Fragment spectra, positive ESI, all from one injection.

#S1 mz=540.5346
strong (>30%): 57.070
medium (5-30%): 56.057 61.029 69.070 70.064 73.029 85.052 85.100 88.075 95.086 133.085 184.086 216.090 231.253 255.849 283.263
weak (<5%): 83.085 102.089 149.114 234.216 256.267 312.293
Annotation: Tentative composition C34H70NO3+. Confidence 0.59. Eluted at 25.5 min.
Peak assignments: 283.263 C18H35O2+; 95.086 C7H11+; 73.029 C3H5O2+; 69.070 C5H9+; 61.029 C2H5O2+; 57.070 C4H9+

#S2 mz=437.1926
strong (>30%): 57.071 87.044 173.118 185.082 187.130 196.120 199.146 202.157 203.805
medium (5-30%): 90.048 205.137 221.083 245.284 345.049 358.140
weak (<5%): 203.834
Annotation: Tentative composition C24H30NaO6+. This scan alone may not settle the call. Eluted at 25.5 min.

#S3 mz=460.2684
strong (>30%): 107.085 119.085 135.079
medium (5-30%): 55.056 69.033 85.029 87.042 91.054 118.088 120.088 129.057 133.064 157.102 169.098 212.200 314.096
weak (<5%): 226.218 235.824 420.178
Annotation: The ion is C26H38NO6+. This scan alone may not settle the call. Eluted at 25.5 min.

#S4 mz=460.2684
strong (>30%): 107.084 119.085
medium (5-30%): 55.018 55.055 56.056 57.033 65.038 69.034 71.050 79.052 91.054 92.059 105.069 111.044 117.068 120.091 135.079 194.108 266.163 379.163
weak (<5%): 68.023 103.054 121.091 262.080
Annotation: Tentative composition C26H38NO6+. This scan alone may not settle the call. Confidence 0.70. Eluted at 25.5 min.
Peak assignments: 119.085 C9H11+; 111.044 C6H7O2+; 105.069 C8H9+; 91.054 C7H7+; 69.034 C4H5O+; 65.038 C5H5+; 57.033 C3H5O+; 55.055 C4H7+; 55.018 C3H3O+

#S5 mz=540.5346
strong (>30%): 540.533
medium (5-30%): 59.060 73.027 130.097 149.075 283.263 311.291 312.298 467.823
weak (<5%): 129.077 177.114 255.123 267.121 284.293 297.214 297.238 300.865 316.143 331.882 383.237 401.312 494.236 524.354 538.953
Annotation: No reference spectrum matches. No confident formula. Small ions: 130.097 C5H12N3O+, 59.060 C2H7N2+. Eluted at 25.5 min.

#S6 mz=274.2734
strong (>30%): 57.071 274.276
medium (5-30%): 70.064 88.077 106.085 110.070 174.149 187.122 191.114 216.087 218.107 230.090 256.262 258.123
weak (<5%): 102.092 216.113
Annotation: The ion is C16H36NO2+. Eluted at 25.5 min.

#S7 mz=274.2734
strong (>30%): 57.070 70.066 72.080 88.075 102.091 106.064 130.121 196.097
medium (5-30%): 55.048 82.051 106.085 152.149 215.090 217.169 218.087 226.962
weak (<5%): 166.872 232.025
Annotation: Likely formula C16H35NO2 ([M+H]+, ion C16H36NO2+). Eluted at 25.5 min.

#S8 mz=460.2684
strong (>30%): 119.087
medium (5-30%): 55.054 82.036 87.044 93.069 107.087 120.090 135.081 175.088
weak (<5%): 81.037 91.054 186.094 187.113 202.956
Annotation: The ion is C26H38NO6+. This scan alone may not settle the call. Confidence 0.90. Eluted at 25.5 min.
Peak assignments: 135.081 C9H11O+; 119.087 C9H11+; 107.087 C8H11+; 93.069 C7H9+; 87.044 C4H7O2+; 55.054 C4H7+

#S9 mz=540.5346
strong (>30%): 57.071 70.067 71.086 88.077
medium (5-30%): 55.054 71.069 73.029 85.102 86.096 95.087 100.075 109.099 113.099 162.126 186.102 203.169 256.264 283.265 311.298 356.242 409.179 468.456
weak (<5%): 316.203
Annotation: The ion is C34H70NO3+. This scan alone may not settle the call. Confidence 0.90. Eluted at 25.6 min.
Peak assignments: 283.265 C18H35O2+; 256.264 C16H34NO+; 86.096 C5H12N+; 85.102 C6H13+; 73.029 C3H5O2+; 71.086 C5H11+; 57.071 C4H9+; 55.054 C4H7+

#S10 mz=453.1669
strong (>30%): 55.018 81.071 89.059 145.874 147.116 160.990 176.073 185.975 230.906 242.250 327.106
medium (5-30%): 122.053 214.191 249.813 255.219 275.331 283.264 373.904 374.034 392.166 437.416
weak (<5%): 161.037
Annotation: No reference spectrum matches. No confident formula. Small ions: 147.116 C11H15+, 89.059 C4H9O2+, 81.071 C6H9+, 55.018 C3H3O+. Eluted at 25.6 min.

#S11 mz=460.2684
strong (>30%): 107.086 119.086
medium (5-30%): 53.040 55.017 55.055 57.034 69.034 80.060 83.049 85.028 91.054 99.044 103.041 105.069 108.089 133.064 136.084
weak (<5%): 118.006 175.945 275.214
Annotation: The ion is C26H38NO6+. This scan alone may not settle the call. Confidence 0.90. Eluted at 25.6 min.
Peak assignments: 133.064 C9H9O+; 119.086 C9H11+; 107.086 C8H11+; 105.069 C8H9+; 99.044 C5H7O2+; 91.054 C7H7+; 85.028 C4H5O2+; 83.049 C5H7O+; 69.034 C4H5O+; 57.034 C3H5O+; 55.055 C4H7+; 53.040 C4H5+

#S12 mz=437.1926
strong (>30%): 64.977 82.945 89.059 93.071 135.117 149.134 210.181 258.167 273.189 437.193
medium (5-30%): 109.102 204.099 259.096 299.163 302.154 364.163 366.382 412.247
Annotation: Tentative composition C24H30NaO6+. This scan alone may not settle the call. Some main peaks are unassigned, so the spectrum may be mixed. Eluted at 25.6 min.

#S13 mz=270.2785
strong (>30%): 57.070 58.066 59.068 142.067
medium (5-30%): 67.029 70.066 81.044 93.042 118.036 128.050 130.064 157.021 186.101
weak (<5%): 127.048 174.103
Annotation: Tentative composition C17H36NO+. Eluted at 25.6 min.

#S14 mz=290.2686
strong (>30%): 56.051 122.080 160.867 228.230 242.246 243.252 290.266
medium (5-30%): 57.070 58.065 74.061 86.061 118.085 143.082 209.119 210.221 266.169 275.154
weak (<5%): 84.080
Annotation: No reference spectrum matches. No confident formula. Small ions: 86.061 C4H8NO+, 74.061 C3H8NO+, 58.065 C3H8N+, 57.070 C4H9+. Eluted at 25.6 min.

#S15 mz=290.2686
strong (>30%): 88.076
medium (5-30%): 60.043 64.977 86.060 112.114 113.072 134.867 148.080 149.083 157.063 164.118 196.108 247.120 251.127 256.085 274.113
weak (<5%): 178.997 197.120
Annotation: Tentative composition C16H36NO3+. Confidence 0.71. Eluted at 25.6 min.
Peak assignments: 88.076 C4H10NO+; 86.060 C4H8NO+
Candidates for C16H32O3 [M+NH4]+, with the chance of each: 16-hydroxypalmitic acid, O=C(O)CCCCCCCCCCCCCCCO: 30%; none of these: 70%

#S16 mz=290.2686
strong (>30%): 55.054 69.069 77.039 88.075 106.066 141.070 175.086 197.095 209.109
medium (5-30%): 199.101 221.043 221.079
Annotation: Tentative composition C16H36NO3+. Eluted at 25.6 min.

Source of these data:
Sample origin: Tolypocladium inflatum
Instrument: 6545 Q-TOF LC/MS
Preparation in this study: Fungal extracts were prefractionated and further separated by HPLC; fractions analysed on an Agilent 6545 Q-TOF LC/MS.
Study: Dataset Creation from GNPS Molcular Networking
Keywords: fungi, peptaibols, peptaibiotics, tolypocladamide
